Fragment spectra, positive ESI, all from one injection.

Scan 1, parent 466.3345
<75.027, 100> <C3H7S+>;<92.053, 31> <C3H10NS+>;<95.086, 5> <C7H11+>;<145.101, 3>;<147.116, 5> <C11H15+>;<159.117, 5> <C12H15+>;<161.133, 4>;<201.164, 4> <C15H21+>;
<321.256, 4>;<339.267, 3>;<418.332, 7> <C26H44NO3+ (loss of CH4S)>;<430.312, 10>;<448.329, 4>;<466.331, 8> <C27H48NO3S+ (precursor)>
Annotation: [M+H]+ of C27H47NO3S; a weak lead is CSCCNC(=O)CCC(C)C1CCC2C3CCC4CC(O)CCC4(C)C3CC(O)C12C or something close to it. Likely class: Steroids and steroid derivatives. Elutes at 318 s.
Possible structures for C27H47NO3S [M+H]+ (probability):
- CSCCNC(=O)CCC(C)C1CCC2C3CCC4CC(O)CCC4(C)C3CC(O)C12C (0.31)
- CSCCNC(=O)CCC(C)C1CCC2C3C(O)CC4CC(O)CCC4(C)C3CCC12C (0.19)
- none of these (0.50)

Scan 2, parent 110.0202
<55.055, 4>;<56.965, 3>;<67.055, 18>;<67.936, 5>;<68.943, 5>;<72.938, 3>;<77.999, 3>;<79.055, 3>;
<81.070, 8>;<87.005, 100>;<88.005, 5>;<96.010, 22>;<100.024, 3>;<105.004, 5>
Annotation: Reads as magnesium adduct ion (MgC2H4N3O+). A better scan would help confirm this. Elutes at 303 s.

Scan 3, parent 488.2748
<59.041, 3>;<65.054, 2>;<69.071, 5> <C5H9+>;<70.066, 16> <C4H8N+>;<75.062, 2>;<86.097, 88> <C5H12N+>;<116.071, 100> <C5H10NO2+>;<118.008, 3>;
<151.826, 3>;<159.093, 2>;<232.132, 4>;<249.260, 3>;<270.186, 3>;<447.241, 3>
Annotation: C26H38N3O6+; most likely C26H37N3O6 as [M+H]+. No structure assigned. Likely class: Carboxylic acids and derivatives. Elutes at 313 s.
Possible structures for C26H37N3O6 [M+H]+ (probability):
- CCC(C)C(NC(=O)C(=O)Cc1ccccc1)C(=O)NC(C(=O)N1CCCC1C(=O)O)C(C)CC (in silico) (0.09)
- CCC(C)C(NC(=O)C(CC(C)C)NC(=O)C(=O)Cc1ccccc1)C(=O)N1CCCC1C(=O)O (in silico) (0.03)
- none of these (0.88)

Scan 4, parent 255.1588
<57.071, 7> <C4H9+>;<95.086, 8> <C7H11+>;<109.101, 19> <C8H13+>;<111.081, 3>;<130.065, 4>;<137.096, 5> <C9H13O+>;<139.076, 11> <C8H11O2+>;<149.132, 9> <C11H17+>;
<151.148, 11> <C11H19+>;<167.143, 9> <C11H19O+ (loss of C3H4O3)>;<173.132, 3>;<195.138, 100> <C12H19O2+ (loss of C2H4O2)>;<196.141, 5>;<255.160, 8> <C14H23O4+ (precursor)>
Annotation: C14H23O4+; most likely C14H22O4 as [M+H]+. No structure assigned. A better scan would help confirm this. Elutes at 287 s.

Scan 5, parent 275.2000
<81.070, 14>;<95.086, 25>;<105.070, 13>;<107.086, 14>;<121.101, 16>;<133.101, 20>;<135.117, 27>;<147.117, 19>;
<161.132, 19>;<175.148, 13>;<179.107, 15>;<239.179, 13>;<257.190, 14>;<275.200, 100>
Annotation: Precursor loses H2O to 257.190, 2 H2O to 239.179. Low-mass fragments fit 161.132 C12H17+, 147.117 C11H15+, 135.117 C10H15+, 133.101 C10H13+, 121.101 C9H13+, 107.086 C8H11+, 105.070 C8H9+, 95.086 C7H11+, 81.070 C6H9+. Elutes at 308 s.

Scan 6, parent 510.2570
<70.066, 14> <C4H8N+>;<81.070, 7> <C6H9+>;<81.900, 4>;<95.086, 4> <C7H11+>;<138.053, 17> <C5H9NNaO2+>;<187.037, 6> <C9H8NaO3+>;<197.137, 4>;<254.115, 7>;
<287.030, 4> <C13H7N2O6+>;<300.120, 22>;<367.200, 9> <C20H28N2NaO3+>;<413.205, 33> <C21H30N2NaO5+ (loss of C5H7NO)>;<414.208, 4>;<510.257, 100> <C26H37N3NaO6+ (precursor)>
Annotation: C26H37N3NaO6+; most likely C26H37N3O6 as [M+Na]+. No structure assigned. Elutes at 314 s.

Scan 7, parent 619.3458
<148.073, 20> <C7H11NNaO+>;<202.084, 84> <C10H13NNaO2+>;<203.087, 5>;<315.168, 100>;<316.170, 7>;<327.168, 20>;<619.348, 3> <C33H48N4NaO6+ (precursor)>
Annotation: [M+Na]+ of C33H48N4O6, probably Stercobilinogen, CCC1C(=O)NC(Cc2[nH]c(Cc3[nH]c(CC4NC(=O)C(C)C4CC)c(C)c3CCC(=O)O)c(CCC(=O)O)c2C)C1C. Elutes at 310 s.
Possible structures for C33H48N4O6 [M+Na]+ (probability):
- Stercobilinogen, CCC1C(=O)NC(Cc2[nH]c(Cc3[nH]c(CC4NC(=O)C(C)C4CC)c(C)c3CCC(=O)O)c(CCC(=O)O)c2C)C1C (0.77)
- none of these (0.23)

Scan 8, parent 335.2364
<157.101, 7> <C12H13+>;<159.117, 9> <C12H15+>;<169.102, 5> <C13H13+>;<192.102, 6>;<197.132, 5> <C15H17+>;<209.132, 6>;<210.112, 6>;<211.148, 9> <C16H19+>;
<227.143, 7> <C16H19O+>;<277.194, 13>;<279.175, 8> <C20H23O+ (loss of C4H8)>;<317.178, 8>;<317.226, 11> <C24H29+ (loss of H2O)>;<335.237, 100> <C24H31O+ (precursor)>
Annotation: Ion formula probably C24H31O+. Elutes at 289 s.

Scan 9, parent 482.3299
<75.027, 100> <C3H7S+>;<92.053, 32> <C3H10NS+>;<107.086, 6> <C8H11+>;<174.095, 16> <C8H16NOS+>;<199.148, 8> <C15H19+>;<209.133, 13> <C16H17+>;<213.163, 12> <C16H21+>;<227.143, 9> <C16H19O+>;
<227.179, 8> <C17H23+>;<319.241, 23>;<337.253, 31> <C24H33O+>;<428.298, 76> <C27H42NOS+ (loss of 3 H2O)>;<429.301, 10>;<446.307, 11>
Annotation: [M+H]+ of C27H47NO4S; a weak lead is CSCCNC(=O)CCC(C)C1CCC2C3C(O)CC4CC(O)CCC4(C)C3CC(O)C12C or something close to it. Likely class: Steroids and steroid derivatives. Elutes at 308 s.
Possible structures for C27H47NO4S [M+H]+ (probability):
- CSCCNC(=O)CCC(C)C1CCC2C3C(O)CC4CC(O)CCC4(C)C3CC(O)C12C (0.26)
- CSCCNC(=O)CCC(C)C1CCC2C3C(O)C(O)C4CC(O)CCC4(C)C3CCC12C (0.14)
- CSCCNC(=O)CCC(C)C1C(O)CC2C3C(O)CC4CC(O)CCC4(C)C3CCC21C (in silico) (0.03)
- none of these (0.57)

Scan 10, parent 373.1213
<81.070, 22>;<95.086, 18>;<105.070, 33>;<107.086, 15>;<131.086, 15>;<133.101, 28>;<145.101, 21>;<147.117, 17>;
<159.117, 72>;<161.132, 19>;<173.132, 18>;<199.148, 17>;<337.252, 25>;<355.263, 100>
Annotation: Low-mass fragments fit 173.132 C13H17+, 161.132 C12H17+, 159.117 C12H15+, 147.117 C11H15+, 145.101 C11H13+, 133.101 C10H13+, 131.086 C10H11+, 107.086 C8H11+, 105.070 C8H9+, 95.086 C7H11+, 81.070 C6H9+. Elutes at 315 s.

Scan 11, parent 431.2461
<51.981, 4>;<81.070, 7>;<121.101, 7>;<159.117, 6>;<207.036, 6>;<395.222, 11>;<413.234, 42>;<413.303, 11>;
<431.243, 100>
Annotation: Low-mass fragments fit 159.117 C12H15+, 121.101 C9H13+, 81.070 C6H9+. Elutes at 309 s.

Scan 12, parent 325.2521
<81.071, 13> <C6H9+>;<95.086, 19> <C7H11+>;<107.086, 11> <C8H11+>;<109.101, 13> <C8H13+>;<133.102, 14> <C10H13+>;<145.101, 13> <C11H13+>;<147.117, 11> <C11H15+>;<159.117, 18> <C12H15+>;
<161.133, 13> <C12H17+>;<215.144, 12> <C15H19O+>;<255.211, 11> <C19H27+ (loss of C4H6O)>;<267.211, 12> <C20H27+ (loss of C3H6O)>;<307.241, 45>;<325.253, 100> <C23H33O+ (precursor)>
Annotation: Composition C23H33O+; not identified further. Elutes at 290 s.

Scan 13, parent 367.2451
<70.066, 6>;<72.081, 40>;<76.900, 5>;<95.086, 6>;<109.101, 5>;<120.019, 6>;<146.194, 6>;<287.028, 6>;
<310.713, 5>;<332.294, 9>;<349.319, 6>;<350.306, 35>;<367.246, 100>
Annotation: Low-mass fragments fit 109.101 C8H13+, 95.086 C7H11+, 72.081 C4H10N+, 70.066 C4H8N+. Commonly read as 70.066 (proline immonium), though other structures fit. Elutes at 292 s.

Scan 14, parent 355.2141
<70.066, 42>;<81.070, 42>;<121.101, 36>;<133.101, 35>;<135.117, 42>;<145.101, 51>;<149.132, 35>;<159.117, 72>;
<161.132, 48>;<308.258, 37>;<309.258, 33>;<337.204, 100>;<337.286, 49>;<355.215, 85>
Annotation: Precursor loses H2O to 337.204. Low-mass fragments fit 161.132 C12H17+, 159.117 C12H15+, 149.132 C11H17+, 145.101 C11H13+, 135.117 C10H15+, 133.101 C10H13+, 121.101 C9H13+, 81.070 C6H9+, 70.066 C4H8N+. Commonly read as 70.066 (proline immonium), though other structures fit. Ranked ion formulas (unconfirmed): C20H27N4O2+ (score 0.46, explains 81%). Elutes at 311 s.

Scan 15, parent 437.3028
<107.086, 25> <C8H11+>;<119.086, 28> <C9H11+>;<145.101, 36> <C11H13+>;<159.117, 89> <C12H15+>;<173.133, 26> <C13H17+>;<175.148, 42> <C13H19+>;<185.133, 32> <C14H17+>;<187.148, 56> <C14H19+>;
<189.164, 28> <C14H21+>;<201.163, 37>;<204.175, 43>;<267.207, 39>;<276.196, 40>;<437.302, 100> <C27H42NaO3+ (precursor)>
Annotation: Ion formula probably C27H42NaO3+. This ion alone may not settle the call. Elutes at 298 s.

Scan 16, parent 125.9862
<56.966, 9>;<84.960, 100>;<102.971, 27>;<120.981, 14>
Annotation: Reads as calcium adduct ion (CaC3H4NO2+). Elutes at 292 s.

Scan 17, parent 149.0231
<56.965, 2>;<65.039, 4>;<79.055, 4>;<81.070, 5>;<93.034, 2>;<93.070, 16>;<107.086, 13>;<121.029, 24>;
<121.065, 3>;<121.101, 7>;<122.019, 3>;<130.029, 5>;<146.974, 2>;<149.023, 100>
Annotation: Composition C8H5O3+; not identified further. Elutes at 299 s.

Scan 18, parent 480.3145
<75.027, 100> <C3H7S+>;<82.869, 4>;<85.065, 5> <C5H9O+>;<92.053, 32> <C3H10NS+>;<144.170, 5>;<159.114, 6>;<280.975, 5>;<335.236, 10> <C24H31O+>;
<367.910, 5>;<444.294, 11> <C27H42NO2S+ (loss of 2 H2O)>;<462.303, 7> <C27H44NO3S+ (loss of H2O)>
Annotation: [M+H]+ of C27H45NO4S; a weak lead is CSCCNC(=O)CCC(C)C1CCC2C3C(=O)CC4CC(O)CCC4(C)C3CC(O)C12C or something close to it. Elutes at 300 s.
Possible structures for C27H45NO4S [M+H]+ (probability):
- CSCCNC(=O)CCC(C)C1CCC2C3C(=O)CC4CC(O)CCC4(C)C3CC(O)C12C (0.32)
- none of these (0.68)

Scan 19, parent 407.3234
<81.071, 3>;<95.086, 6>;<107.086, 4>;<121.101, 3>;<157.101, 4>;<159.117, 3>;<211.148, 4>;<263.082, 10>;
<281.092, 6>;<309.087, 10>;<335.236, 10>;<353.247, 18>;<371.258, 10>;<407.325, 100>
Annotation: Composition C22H44N2NaO3+; not identified further. This ion alone may not settle the call. Elutes at 293 s.

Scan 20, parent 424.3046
<95.086, 10> <C7H11+>;<119.086, 7> <C9H11+>;<121.101, 7> <C9H13+>;<145.101, 8> <C11H13+>;<147.117, 11> <C11H15+>;<159.117, 12> <C12H15+>;<161.132, 7> <C12H17+>;<175.112, 7> <C12H15O+>;
<229.160, 7> <C16H21O+>;<335.237, 19> <C24H31O+ (loss of H11NO4)>;<353.247, 35> <C24H33O2+ (loss of H9NO3)>;<371.258, 25> <C24H35O3+ (loss of 2 H2O + NH3)>;<389.268, 100> <C24H37O4+ (loss of H2O + NH3)>;<390.272, 16>
Annotation: [M+NH4]+ of C24H38O5; probably CC(CCC(=O)O)C1CCC2C3C(=O)C(O)C4CC(O)CCC4(C)C3CCC12C or a near isomer. Likely class: Steroids and steroid derivatives. Elutes at 294 s.
Possible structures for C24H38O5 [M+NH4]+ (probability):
- CC(CCC(=O)O)C1CCC2C3C(=O)C(O)C4CC(O)CCC4(C)C3CCC12C (0.14)
- none of these (0.86)

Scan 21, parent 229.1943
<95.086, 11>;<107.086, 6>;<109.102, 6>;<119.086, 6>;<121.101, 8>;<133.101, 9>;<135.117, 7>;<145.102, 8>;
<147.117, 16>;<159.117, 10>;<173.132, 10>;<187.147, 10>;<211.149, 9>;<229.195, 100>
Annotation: Precursor loses C3H6 to 187.147, C4H8 to 173.132. Low-mass fragments fit 173.132 C13H17+, 159.117 C12H15+, 147.117 C11H15+, 145.102 C11H13+, 135.117 C10H15+, 133.101 C10H13+, 121.101 C9H13+, 119.086 C9H11+, 109.102 C8H13+, 107.086 C8H11+, 95.086 C7H11+. Elutes at 309 s.

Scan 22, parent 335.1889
<55.917, 5>;<56.966, 5>;<63.901, 5>;<317.178, 34> <C19H26ClN2+ (loss of H2O)>;<329.271, 7>;<333.177, 7>;<335.188, 100> <C19H28ClN2O+ (precursor)>
Annotation: Ion formula probably C19H28ClN2O+. A better scan would help confirm this. Elutes at 287 s.

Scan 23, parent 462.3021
<75.027, 100> <C3H7S+>;<92.053, 30> <C3H10NS+>;<209.133, 17> <C16H17+>;<225.162, 7>;<227.143, 17> <C16H19O+>;<235.148, 8> <C18H19+>;<253.159, 9> <C18H21O+>;<317.225, 23> <C24H29+>;
<335.236, 42> <C24H31O+>;<353.247, 11> <C24H33O2+>;<426.283, 16> <C27H40NOS+ (loss of 2 H2O)>;<427.283, 7>;<444.291, 24>;<462.301, 35> <C27H44NO3S+ (precursor)>
Annotation: Tentatively CSCCNC(=O)CCC(C)C1CCC2C3C(=O)CC4CC(O)CCC4(C)C3CC(O)C12C (C27H45NO4S, [M+H-H2O]+). Elutes at 289 s.
Possible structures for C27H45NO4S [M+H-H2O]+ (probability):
- CSCCNC(=O)CCC(C)C1CCC2C3C(=O)CC4CC(O)CCC4(C)C3CC(O)C12C (0.57)
- none of these (0.43)

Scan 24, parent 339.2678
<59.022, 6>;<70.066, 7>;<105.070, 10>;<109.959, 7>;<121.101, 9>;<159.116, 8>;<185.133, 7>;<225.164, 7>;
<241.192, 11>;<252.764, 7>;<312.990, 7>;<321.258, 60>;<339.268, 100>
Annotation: Precursor loses H2O to 321.258. Low-mass fragments fit 121.101 C9H13+, 105.070 C8H9+, 70.066 C4H8N+. Elutes at 299 s.

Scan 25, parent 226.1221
<53.956, 4>;<55.055, 6> <C4H7+>;<90.977, 9>;<91.055, 100> <C7H7+>;<92.058, 4>;<93.901, 4>;<101.060, 7>;<126.055, 19>;
<133.087, 5>;<143.834, 5>;<145.167, 4>;<148.076, 12> <C9H10NO+ (loss of C6H6)>;<181.100, 9>;<226.124, 14> <C15H16NO+ (precursor)>
Annotation: Ion formula probably C15H16NO+. This spectrum alone may not be enough to confirm it. Elutes at 303 s.
Possible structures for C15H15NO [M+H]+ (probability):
- N,N-dibenzylformamide, O=CN(Cc1ccccc1)Cc1ccccc1 (0.25)
- N-Benzyl-2-phenylacetamide, O=C(Cc1ccccc1)NCc1ccccc1 (0.09)
- none of these (0.66)

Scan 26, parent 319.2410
<59.001, 6>;<95.092, 6>;<109.102, 6> <C8H13+>;<121.101, 10> <C9H13+>;<159.117, 17> <C12H15+>;<197.134, 6>;<209.132, 13> <C16H17+>;<216.002, 7>;
<223.148, 11> <C17H19+ (loss of C7H12)>;<237.164, 12> <C18H21+ (loss of C6H10)>;<319.242, 100> <C24H31+ (precursor)>
Annotation: Ion formula probably C24H31+. A better scan would help confirm this. Elutes at 316 s.

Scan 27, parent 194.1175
<58.066, 19> <C3H8N+>;<81.071, 2>;<83.975, 2>;<106.047, 2>;<107.049, 4> <C7H7O+ (loss of C4H9NO)>;<116.968, 3>;<119.086, 2>;<128.891, 2>;
<133.101, 5> <C10H13+ (loss of CH3NO2)>;<135.044, 58> <C8H7O2+ (loss of C3H9N)>;<147.117, 3>;<194.117, 100> <C11H16NO2+ (precursor)>
Annotation: Tentatively (4-carboxyphenyl)methyl-trimethylazanium, C[N+](C)(C)Cc1ccc(C(=O)O)cc1 (C11H16NO2, [M]+). Elutes at 313 s.
Possible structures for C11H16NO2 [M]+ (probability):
- (4-carboxyphenyl)methyl-trimethylazanium, C[N+](C)(C)Cc1ccc(C(=O)O)cc1 (0.56)
- (3-carboxyphenyl)methyl-trimethylazanium, C[N+](C)(C)Cc1cccc(C(=O)O)c1 (0.06)
- none of these (0.38)

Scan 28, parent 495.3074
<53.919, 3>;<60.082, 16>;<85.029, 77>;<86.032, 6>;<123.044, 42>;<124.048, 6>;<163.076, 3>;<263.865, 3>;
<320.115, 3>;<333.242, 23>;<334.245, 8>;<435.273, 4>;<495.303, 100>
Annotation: Low-mass fragments fit 85.029 C4H5O2+, 60.082 C3H10N+. Commonly read as 85.029 (the acylcarnitine marker), though other structures fit. Elutes at 317 s.

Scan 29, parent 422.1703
<95.086, 40> <C7H11+>;<107.086, 28> <C8H11+>;<109.102, 17> <C8H13+>;<114.092, 29> <C6H12NO+>;<119.086, 18> <C9H11+>;<121.101, 20> <C9H13+>;<135.117, 19> <C10H15+>;<159.117, 18> <C12H15+>;
<201.164, 22>;<263.081, 100> <C16H11N2O2+>;<281.091, 62> <C16H13N2O3+>;<309.086, 79> <C17H13N2O4+>;<403.295, 26>;<422.171, 51> <C23H24N3O5+ (precursor)>
Annotation: C23H24N3O5+; most likely C23H23N3O5 as [M+H]+. No structure assigned. Elutes at 312 s.

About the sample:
Species: Rattus norvegicus
Mass spectrometer: Q Exactive
Time: time point 1
Treatment: prebiotic diet (GOS and polydextrose)
Latitude and longitude as deposited: 42.06 N, 87.67 W
Method: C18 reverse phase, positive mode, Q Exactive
Extract: methanol-water methanol-water (1:1)
Material: feces
Strain: Sprague Dawley
Project: ONR Primary - Stool and Plasma
